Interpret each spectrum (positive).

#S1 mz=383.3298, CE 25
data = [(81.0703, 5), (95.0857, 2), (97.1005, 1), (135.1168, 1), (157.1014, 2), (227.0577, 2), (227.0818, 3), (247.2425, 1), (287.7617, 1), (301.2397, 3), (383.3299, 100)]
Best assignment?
Best ion formula, uncertain: C27H43O+. Class: Steroids and steroid derivatives. Estimated probability 0.84. Retention time: 3.9 min.
Fragment ions: 81.0703: C6H9+ | 95.0857: C7H11+ | 97.1005: C7H13+ | 135.1168: C10H15+ | 157.1014: C12H13+ | 247.2425: C18H31+ loss of C9H12O | 383.3299: C27H43O+ (precursor)
Structure candidates for C27H42O [M+H]+, most likely first: 3,5-cholestadien-7-one, CC(C)CCCC(C)C1CCC2C3C(=O)C=C4C=CCCC4(C)C3CCC12C (0.38) | CC(C)CCCC(C)C1CCC2C3C(C=O)=C4C=CCCC4(C)C3CCC12C (0.08) | something else (0.54)

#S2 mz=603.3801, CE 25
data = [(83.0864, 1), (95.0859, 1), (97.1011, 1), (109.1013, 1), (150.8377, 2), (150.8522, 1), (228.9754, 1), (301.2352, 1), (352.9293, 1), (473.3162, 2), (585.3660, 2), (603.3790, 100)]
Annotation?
Low-mass fragments fit 109.1013 C8H13+, 97.1011 C7H13+, 95.0859 C7H11+, 83.0864 C6H11+. Retention time: 3.9 min.

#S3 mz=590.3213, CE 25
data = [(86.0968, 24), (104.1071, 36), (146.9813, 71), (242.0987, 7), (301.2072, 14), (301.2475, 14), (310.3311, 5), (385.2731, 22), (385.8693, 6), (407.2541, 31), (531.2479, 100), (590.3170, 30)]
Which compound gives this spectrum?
Tentatively the lipid LPC 22:6 (C30H50NO7P, [M+Na]+). Estimated probability 0.61. Retention time: 3.8 min.
Fragment ions: 86.0968: C5H12N+ | 104.1071: C5H14NO+ | 146.9813: C2H5NaO4P+ | 407.2541: C18H41NaO6P+ loss of C12H9NO | 531.2479: C27H41NaO7P+ loss of C3H9N | 590.3170: C30H50NNaO7P+ (precursor)

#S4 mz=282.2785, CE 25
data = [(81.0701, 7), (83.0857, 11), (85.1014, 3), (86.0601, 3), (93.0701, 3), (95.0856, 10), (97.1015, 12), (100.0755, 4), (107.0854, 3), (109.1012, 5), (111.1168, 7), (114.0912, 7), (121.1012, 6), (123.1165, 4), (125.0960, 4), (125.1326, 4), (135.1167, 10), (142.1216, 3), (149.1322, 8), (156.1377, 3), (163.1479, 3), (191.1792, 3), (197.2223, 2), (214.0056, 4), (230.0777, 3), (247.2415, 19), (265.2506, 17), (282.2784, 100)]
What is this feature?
Tentatively the lipid FA 18:1 amide (C18H35NO, [M+H]+). Estimated probability 0.62. Retention time: 3.8 min.
Fragment ions: 81.0701: C6H9+ | 83.0857: C6H11+ loss of C12H25NO | 85.1014: C6H13+ loss of C12H23NO | 86.0601: C4H8NO+ loss of C14H28 | 93.0701: C7H9+ loss of C11H27NO | 95.0856: C7H11+ loss of C11H25NO | 97.1015: C7H13+ loss of C11H23NO | 100.0755: C5H10NO+ loss of C13H26 | 107.0854: C8H11+ loss of C10H25NO | 109.1012: C8H13+ loss of C10H23NO | 111.1168: C8H15+ loss of C10H21NO | 114.0912: C6H12NO+ loss of C12H24 | 121.1012: C9H13+ loss of C9H23NO | 123.1165: C9H15+ loss of C9H21NO | 125.0960: C8H13O+ loss of C10H23N | 125.1326: C9H17+ loss of C9H19NO | 135.1167: C10H15+ loss of C8H21NO | 149.1322: C11H17+ loss of C7H19NO | 156.1377: C9H18NO+ loss of C9H18 | 247.2415: C18H31+ loss of H2O + NH3 | 282.2784: C18H36NO+ (precursor)

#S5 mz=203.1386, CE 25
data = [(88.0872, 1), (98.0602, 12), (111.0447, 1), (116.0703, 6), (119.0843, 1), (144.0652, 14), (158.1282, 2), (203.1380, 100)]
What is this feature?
Best ion formula, uncertain: C9H19N2O3+. Estimated probability 0.78. Retention time: 3.9 min.
Fragment ions: 98.0602: C5H8NO+ loss of C4H11NO2 | 111.0447: C6H7O2+ loss of C3H12N2O | 116.0703: C5H10NO2+ loss of C4H9NO | 144.0652: C6H10NO3+ loss of C3H9N | 203.1380: C9H19N2O3+ (precursor)
Structure candidates for C9H19N2O3 [M]+, most likely first: C[N+](C)(C)CCCC(=O)NCC(=O)O (in silico) (0.07) | CC(NC(=O)CC[N+](C)(C)C)C(=O)O (in silico) (0.04) | C[N+](C)(C)CC(=O)NCCCC(=O)O (in silico) (0.04) | something else (0.85)

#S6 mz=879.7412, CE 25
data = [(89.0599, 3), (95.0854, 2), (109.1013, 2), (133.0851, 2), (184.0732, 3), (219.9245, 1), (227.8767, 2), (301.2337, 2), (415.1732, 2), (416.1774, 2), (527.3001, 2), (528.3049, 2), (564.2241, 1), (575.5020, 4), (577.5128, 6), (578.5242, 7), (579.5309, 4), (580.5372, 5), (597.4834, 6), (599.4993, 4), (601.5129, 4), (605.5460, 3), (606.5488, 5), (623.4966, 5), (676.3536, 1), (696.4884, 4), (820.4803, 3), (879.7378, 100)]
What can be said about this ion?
Low-mass fragments fit 109.1013 C8H13+, 95.0854 C7H11+, 89.0599 C4H9O2+. Possible markers: 89.0599 (polyethylene glycol unit). Retention time: 3.9 min.

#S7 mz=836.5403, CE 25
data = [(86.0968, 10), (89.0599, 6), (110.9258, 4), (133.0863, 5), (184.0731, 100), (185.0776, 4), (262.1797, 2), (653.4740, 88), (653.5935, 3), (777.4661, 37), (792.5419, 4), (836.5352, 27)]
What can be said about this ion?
Low-mass fragments fit 89.0599 C4H9O2+, 86.0968 C5H12N+. Retention time: 3.8 min.

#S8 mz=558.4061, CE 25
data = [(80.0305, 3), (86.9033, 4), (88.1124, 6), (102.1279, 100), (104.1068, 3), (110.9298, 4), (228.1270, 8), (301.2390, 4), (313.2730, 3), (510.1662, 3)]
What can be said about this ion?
Low-mass fragments fit 102.1279 C6H16N+, 88.1124 C5H14N+. Retention time: 3.8 min.

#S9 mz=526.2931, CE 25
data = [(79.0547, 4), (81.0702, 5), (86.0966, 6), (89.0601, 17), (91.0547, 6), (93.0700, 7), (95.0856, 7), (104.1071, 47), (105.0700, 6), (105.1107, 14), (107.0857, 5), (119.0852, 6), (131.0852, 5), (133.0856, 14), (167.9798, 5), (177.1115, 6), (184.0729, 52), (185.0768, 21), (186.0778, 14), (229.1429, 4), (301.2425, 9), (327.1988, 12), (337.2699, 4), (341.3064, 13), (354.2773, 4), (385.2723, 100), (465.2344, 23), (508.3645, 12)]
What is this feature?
Best ion formula, uncertain: C27H45NO7P+. The spectrum may be mixed. Retention time: 3.8 min.

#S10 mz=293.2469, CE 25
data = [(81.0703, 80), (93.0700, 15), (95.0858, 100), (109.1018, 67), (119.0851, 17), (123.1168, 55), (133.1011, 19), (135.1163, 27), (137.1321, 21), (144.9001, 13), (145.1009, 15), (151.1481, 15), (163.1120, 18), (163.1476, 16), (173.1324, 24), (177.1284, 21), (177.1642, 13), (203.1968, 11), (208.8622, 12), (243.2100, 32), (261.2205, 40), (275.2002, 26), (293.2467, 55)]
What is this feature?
Tentatively the lipid FA 18:3 methyl ester (C19H32O2, [M+H]+). Estimated probability 0.51. Retention time: 3.8 min.
Fragment ions: 81.0703: C6H9+ | 93.0700: C7H9+ | 95.0858: C7H11+ loss of C12H22O2 | 109.1018: C8H13+ loss of C11H20O2 | 119.0851: C9H11+ loss of C10H22O2 | 123.1168: C9H15+ loss of C10H18O2 | 133.1011: C10H13+ loss of C9H20O2 | 135.1163: C10H15+ loss of C9H18O2 | 137.1321: C10H17+ loss of C9H16O2 | 145.1009: C11H13+ loss of C8H20O2 | 151.1481: C11H19+ loss of C8H14O2 | 163.1120: C11H15O+ loss of C8H18O | 163.1476: C12H19+ loss of C7H14O2 | 177.1284: C12H17O+ loss of C7H16O | 177.1642: C13H21+ loss of C6H12O2 | 293.2467: C19H33O2+ (precursor)

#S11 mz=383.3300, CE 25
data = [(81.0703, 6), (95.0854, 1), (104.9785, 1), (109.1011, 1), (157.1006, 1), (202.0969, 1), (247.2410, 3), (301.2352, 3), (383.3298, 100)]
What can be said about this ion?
The ion is C27H43O+. Class: Steroids and steroid derivatives. A better scan would help confirm this. Estimated probability 0.98. Retention time: 3.8 min.
Fragment ions: 81.0703: C6H9+ | 95.0854: C7H11+ | 109.1011: C8H13+ | 157.1006: C12H13+ | 383.3298: C27H43O+ (precursor)
Structure candidates, most likely first: 3,5-cholestadien-7-one, CC(C)CCCC(C)C1CCC2C3C(=O)C=C4C=CCCC4(C)C3CCC12C as [M+H]+ (0.43) | 7-Oxocholesterol, CC(C)CCCC(C)C1CCC2C3C(=O)C=C4CC(O)CCC4(C)C3CCC12C as [M+H-H2O]+ (0.12) | CC(C)CCCC(C)C1CCC2C3C(C=O)=C4C=CCCC4(C)C3CCC12C as [M+H]+ (0.07) | CC1=C(C#CC2=CCCC3(C)C2CCC3C(C)CCCC(C)C)CC(O)CC1 as [M+H]+ (0.05) | CC(C)CCCC(C)C1CCC2C3CC(=O)C4=CC=CCC4(C)C3CCC12C as [M+H]+ (0.03) | something else (0.30)

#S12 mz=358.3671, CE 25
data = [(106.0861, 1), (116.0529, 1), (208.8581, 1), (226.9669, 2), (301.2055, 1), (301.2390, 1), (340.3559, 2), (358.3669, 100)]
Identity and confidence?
Best ion formula, uncertain: C22H48NO2+. Retention time: 3.9 min.

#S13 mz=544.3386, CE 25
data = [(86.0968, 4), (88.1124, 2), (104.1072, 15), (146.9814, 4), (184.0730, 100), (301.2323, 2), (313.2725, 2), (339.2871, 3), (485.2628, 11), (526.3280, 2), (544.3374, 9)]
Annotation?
Probably LPC 20:4, C28H50NO7P, as [M+H]+. Estimated probability 0.89. Retention time: 3.9 min.
Fragment ions: 104.1072: C5H14NO+ | 184.0730: C5H15NO4P+ | 544.3374: C28H51NO7P+ (precursor)

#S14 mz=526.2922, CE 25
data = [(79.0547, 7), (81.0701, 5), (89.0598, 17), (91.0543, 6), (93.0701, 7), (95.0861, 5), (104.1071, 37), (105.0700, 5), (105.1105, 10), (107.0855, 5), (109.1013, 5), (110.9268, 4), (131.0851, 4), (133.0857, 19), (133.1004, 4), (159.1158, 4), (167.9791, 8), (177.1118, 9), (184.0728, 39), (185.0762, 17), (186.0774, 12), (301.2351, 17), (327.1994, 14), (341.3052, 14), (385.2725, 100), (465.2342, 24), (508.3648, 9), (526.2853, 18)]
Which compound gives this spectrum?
Best ion formula, uncertain: C27H45NO7P+. Retention time: 3.9 min.

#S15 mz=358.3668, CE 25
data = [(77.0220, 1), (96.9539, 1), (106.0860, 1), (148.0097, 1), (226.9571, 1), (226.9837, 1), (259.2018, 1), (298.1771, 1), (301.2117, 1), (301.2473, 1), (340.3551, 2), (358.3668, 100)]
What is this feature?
Best ion formula, uncertain: C22H48NO2+. A better scan would help confirm this. Retention time: 3.8 min.

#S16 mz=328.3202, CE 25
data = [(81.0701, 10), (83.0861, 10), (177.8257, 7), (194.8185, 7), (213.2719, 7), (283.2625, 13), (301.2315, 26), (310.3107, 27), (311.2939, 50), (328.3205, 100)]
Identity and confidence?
[M+H]+ of C20H41NO2; a weak lead is NAE 18:0, CCCCCCCCCCCCCCCCCC(=O)NCCO or something close to it. Estimated probability 0.66. Retention time: 3.9 min.
Fragment ions: 81.0701: C6H9+ | 83.0861: C6H11+ | 283.2625: C18H35O2+ loss of C2H7N | 310.3107: C20H40NO+ loss of H2O | 311.2939: C20H39O2+ loss of NH3 | 328.3205: C20H42NO2+ (precursor)

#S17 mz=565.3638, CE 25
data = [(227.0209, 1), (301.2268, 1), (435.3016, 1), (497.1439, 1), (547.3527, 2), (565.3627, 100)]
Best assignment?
Likely formula C29H54N2O5S ([M+Na]+, ion C29H54N2NaO5S+). Class: Fatty Acyls. Another ion of the same compound would help confirm this. Estimated probability 0.88. Retention time: 3.8 min.
Fragment ions: 435.3016: C23H44N2NaO2S+ loss of C6H10O3 | 547.3527: C29H52N2NaO4S+ loss of H2O | 565.3627: C29H54N2NaO5S+ (precursor)

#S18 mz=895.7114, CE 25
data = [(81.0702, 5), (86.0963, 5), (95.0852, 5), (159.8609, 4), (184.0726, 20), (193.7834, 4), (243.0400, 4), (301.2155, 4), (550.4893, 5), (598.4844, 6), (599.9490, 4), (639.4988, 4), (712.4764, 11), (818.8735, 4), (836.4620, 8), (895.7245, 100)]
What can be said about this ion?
Low-mass fragments fit 95.0852 C7H11+, 86.0963 C5H12N+, 81.0702 C6H9+. Retention time: 3.8 min.

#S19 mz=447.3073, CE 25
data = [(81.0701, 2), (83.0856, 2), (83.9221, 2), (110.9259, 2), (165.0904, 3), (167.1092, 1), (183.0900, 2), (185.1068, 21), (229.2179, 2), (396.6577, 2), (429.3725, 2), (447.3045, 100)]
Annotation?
Low-mass fragments fit 83.0856 C6H11+, 81.0701 C6H9+. Retention time: 3.8 min.

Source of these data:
Mass spectrometer: Thermo Q Exactive Plus Orbitrap
Study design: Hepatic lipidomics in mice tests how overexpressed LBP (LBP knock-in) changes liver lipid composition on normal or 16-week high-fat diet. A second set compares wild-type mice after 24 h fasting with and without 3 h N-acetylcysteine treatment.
Run type: pooled QC
Method: positive mode, reversed phase C18
This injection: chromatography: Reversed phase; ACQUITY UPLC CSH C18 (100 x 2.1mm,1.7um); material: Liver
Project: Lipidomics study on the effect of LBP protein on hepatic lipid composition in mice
